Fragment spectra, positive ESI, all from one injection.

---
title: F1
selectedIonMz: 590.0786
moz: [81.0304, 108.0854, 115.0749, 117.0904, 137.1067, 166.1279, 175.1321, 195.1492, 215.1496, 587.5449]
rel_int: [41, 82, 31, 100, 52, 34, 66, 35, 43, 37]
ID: By mass alone: 137.1067 C8H13N2+. RT = 8.8 min

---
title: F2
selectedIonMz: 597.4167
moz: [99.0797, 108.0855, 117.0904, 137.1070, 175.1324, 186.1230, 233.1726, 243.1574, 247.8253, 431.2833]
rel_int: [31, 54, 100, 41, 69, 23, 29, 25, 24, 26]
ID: By mass alone: 137.1070 C8H13N2+. RT = 8.7 min

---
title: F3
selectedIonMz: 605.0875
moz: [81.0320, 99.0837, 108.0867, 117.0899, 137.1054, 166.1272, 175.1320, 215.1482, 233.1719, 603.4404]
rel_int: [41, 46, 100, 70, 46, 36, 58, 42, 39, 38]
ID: Unassigned. RT = 8.7 min

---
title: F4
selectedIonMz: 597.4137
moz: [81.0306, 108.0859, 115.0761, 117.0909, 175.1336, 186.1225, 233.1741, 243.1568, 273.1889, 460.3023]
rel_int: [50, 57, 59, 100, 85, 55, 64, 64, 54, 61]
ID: By mass alone: 117.0909 C6H13O2+. RT = 8.8 min

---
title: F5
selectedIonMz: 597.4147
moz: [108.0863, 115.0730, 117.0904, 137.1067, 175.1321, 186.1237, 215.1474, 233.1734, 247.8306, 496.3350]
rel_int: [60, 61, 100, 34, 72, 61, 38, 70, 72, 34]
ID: By mass alone: 137.1067 C8H13N2+. RT = 8.7 min

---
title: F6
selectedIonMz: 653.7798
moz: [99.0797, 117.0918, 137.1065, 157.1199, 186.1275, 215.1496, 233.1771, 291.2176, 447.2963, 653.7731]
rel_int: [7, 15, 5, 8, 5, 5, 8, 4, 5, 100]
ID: By mass alone: 137.1065 C8H13N2+. RT = 8.8 min

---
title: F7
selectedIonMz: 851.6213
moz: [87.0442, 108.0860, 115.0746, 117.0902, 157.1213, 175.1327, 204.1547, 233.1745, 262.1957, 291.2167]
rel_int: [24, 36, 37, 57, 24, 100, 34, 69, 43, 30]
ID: By mass alone: 87.0442 C4H7O2+. RT = 8.8 min

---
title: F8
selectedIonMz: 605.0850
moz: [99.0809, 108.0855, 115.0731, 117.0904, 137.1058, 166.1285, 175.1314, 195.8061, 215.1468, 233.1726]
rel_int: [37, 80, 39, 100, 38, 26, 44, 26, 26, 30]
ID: By mass alone: 99.0809 C6H11O+. RT = 8.7 min

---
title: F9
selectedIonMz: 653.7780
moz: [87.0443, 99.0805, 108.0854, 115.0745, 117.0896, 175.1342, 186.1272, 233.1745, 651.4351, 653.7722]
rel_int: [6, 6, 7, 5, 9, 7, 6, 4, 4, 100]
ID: By mass alone: 99.0805 C6H11O+, 87.0443 C4H7O2+. RT = 8.8 min

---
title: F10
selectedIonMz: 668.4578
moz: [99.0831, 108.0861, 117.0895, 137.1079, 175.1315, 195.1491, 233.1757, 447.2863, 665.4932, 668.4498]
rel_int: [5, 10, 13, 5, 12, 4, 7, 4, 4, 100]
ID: By mass alone: 137.1079 C8H13N2+. RT = 8.7 min

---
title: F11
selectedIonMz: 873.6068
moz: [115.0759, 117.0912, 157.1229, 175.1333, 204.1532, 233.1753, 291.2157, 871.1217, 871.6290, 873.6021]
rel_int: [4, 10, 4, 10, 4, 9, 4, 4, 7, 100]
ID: By mass alone: 157.1229 C9H17O2+, 117.0912 C6H13O2+, 115.0759 C6H11O2+. RT = 8.8 min

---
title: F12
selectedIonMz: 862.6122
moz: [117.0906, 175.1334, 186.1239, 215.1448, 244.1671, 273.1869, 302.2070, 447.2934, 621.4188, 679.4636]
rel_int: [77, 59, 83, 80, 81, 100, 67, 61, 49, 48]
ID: Unknown. RT = 8.8 min

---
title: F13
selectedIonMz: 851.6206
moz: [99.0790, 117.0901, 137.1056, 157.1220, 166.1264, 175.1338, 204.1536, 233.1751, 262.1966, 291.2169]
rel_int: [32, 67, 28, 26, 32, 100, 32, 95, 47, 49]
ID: No confident match or formula. RT = 8.8 min

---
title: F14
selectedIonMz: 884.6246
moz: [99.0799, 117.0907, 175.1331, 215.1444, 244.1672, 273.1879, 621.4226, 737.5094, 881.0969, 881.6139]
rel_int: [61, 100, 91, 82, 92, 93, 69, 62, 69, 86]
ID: Unknown. RT = 8.7 min

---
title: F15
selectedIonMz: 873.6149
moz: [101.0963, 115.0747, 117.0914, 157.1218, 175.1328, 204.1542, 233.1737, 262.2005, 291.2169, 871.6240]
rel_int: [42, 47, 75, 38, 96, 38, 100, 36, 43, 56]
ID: By mass alone: 117.0914 C6H13O2+, 101.0963 C6H13O+. RT = 8.7 min
